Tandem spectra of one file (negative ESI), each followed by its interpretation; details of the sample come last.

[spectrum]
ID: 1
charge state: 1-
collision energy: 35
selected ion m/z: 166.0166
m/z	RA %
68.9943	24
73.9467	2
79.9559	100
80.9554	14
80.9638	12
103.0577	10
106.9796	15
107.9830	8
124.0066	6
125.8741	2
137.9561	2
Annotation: Reads as inorganic or metal-containing ion. (p = 0.80). RT 225 s.

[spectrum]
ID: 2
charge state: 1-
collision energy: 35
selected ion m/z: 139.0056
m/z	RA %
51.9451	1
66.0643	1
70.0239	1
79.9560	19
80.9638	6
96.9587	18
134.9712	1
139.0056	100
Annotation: Reads as inorganic or metal-containing ion. (p = 0.65). RT 141 s.

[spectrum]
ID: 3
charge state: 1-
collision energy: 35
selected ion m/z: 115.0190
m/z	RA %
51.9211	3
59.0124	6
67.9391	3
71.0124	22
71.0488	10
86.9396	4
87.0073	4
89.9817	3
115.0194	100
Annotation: Ion formula probably C8H3O-. May be an in-source fragment. RT 244 s.

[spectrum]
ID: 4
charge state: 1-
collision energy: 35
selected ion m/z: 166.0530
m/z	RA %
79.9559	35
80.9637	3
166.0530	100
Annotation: Reads as inorganic or metal-containing ion. A better scan would help confirm this. (p = 0.78). RT 189 s.

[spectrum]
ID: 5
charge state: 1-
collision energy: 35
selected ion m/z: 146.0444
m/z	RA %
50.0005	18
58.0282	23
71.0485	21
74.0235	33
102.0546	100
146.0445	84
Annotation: The ion is C5H8NO4-. A better scan would help confirm this. The spectrum may be mixed. RT 196 s.

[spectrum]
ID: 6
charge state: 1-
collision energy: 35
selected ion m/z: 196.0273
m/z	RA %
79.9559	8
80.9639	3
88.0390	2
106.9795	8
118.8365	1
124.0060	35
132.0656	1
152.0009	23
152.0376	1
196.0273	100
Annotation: Likely formula C5H11NO5S ([M-H]-, ion C5H10NO5S-). RT 222 s.

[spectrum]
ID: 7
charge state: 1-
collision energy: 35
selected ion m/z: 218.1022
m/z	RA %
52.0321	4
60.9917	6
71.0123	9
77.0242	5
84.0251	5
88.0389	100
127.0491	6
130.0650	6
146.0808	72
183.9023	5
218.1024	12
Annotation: The ion is C9H16NO5-. RT 235 s.

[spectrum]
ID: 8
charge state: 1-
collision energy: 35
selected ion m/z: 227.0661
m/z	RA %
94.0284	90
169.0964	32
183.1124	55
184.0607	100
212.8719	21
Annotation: [M-H]- of C9H12N2O5; a weak lead is deoxyuridine, O=c1ccn(C2CC(O)C(CO)O2)c(=O)[nH]1 or something close to it. The spectrum may be mixed. RT 177 s.

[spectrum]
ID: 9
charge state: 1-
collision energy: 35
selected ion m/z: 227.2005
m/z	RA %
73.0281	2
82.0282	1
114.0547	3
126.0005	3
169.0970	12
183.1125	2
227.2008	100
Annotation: Ion formula probably C14H27O2-. A better scan would help confirm this. RT 132 s.

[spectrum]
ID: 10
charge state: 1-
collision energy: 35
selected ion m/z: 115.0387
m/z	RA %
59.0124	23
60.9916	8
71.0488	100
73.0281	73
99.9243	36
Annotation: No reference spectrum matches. No confident formula. Neutral losses: C2H2O to 73.0281, CO2 to 71.0488. The spectrum may be mixed. RT 135 s.

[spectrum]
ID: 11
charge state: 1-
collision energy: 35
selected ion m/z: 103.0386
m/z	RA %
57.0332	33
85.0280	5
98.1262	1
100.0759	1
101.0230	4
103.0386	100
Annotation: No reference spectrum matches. No confident formula. Neutral losses: H2O to 85.0280, CH2O2 to 57.0332. RT 186 s.

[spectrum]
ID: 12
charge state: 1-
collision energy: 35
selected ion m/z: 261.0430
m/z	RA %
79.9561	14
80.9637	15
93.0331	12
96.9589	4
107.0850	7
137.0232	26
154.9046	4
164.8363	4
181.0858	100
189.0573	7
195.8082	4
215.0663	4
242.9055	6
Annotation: Ion formula probably C10H13O6S-. RT 190 s.

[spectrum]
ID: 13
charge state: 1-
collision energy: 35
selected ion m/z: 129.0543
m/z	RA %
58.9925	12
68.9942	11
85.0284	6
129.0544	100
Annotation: Likely formula C6H10O3 ([M-H]-, ion C6H9O3-). RT 122 s.

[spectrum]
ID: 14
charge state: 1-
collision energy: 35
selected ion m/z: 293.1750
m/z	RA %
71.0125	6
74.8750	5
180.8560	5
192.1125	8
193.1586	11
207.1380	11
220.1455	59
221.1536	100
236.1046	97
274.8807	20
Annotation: [M-H]- of C17H26O4; a weak lead is CC(C)(C)C1=CC(O)(CCC(=O)O)C=C(C(C)(C)C)C1=O or something close to it. Likely class: Prenol lipids. (p = 0.52). RT 170 s.
Fragment ions: 193.1586: C13H21O-; 207.1380: C13H19O2-; 220.1455: C14H20O2-•; 221.1536: C14H21O2-; 236.1046: C13H16O4-•
Possible structures for C17H26O4 [M-H]- (probability): CC(C)(C)C1=CC(O)(CCC(=O)O)C=C(C(C)(C)C)C1=O 34%; 2-(3,5-ditert-butyl-4-hydroxyphenoxy)propanoic acid, CC(Oc1cc(C(C)(C)C)c(O)c(C(C)(C)C)c1)C(=O)O 10%; not listed 56%

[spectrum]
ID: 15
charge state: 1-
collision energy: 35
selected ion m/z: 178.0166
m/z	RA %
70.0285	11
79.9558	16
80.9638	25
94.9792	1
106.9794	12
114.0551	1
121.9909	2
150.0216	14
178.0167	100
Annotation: Likely formula C5H9NO4S ([M-H]-, ion C5H8NO4S-). RT 231 s.

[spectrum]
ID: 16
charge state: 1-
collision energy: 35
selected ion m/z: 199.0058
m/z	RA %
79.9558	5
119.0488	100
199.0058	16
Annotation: The ion is C8H7O4S-. A better scan would help confirm this. RT 118 s.

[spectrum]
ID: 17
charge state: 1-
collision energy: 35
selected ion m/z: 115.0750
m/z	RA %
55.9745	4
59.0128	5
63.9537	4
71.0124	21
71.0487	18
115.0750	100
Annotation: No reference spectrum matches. No confident formula. Neutral losses: C4H8 to 59.0128. Low-mass fragments fit 59.0128 C2H3O2-. RT 203 s.

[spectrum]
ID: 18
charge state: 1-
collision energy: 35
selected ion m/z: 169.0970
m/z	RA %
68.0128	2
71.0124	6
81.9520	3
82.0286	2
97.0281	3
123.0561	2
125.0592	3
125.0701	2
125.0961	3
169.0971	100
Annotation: Ion formula probably C8H13N2O2-. The call may need more than this one scan. RT 128 s.

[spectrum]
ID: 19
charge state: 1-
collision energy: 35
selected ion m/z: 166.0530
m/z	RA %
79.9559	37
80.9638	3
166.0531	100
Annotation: Reads as inorganic or metal-containing ion. A better scan would help confirm this. (p = 0.78). RT 138 s.

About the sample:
Sample origin: Mus musculus
Instrument: Thermo Q Exactive Orbitrap
Study design: Atlas of fetal mouse metabolism during mid-to-late gestation in normal and diabetic (Akita) pregnancy using 13C-glucose infusion. Fetal tissues were harvested at several embryonic days and infusion time points. This dataset covers placenta samples from wild type and Akita dams.
Preparation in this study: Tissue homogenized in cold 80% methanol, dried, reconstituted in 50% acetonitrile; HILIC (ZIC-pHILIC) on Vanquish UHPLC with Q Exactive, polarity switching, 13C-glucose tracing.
Sample: method: HILIC, polarity switching, 13C-glucose tracing; material: placenta; genotype: wild type; chromatography: HILIC; SeQuant ZIC-HILIC (150 x 2.1mm,5um)
Study: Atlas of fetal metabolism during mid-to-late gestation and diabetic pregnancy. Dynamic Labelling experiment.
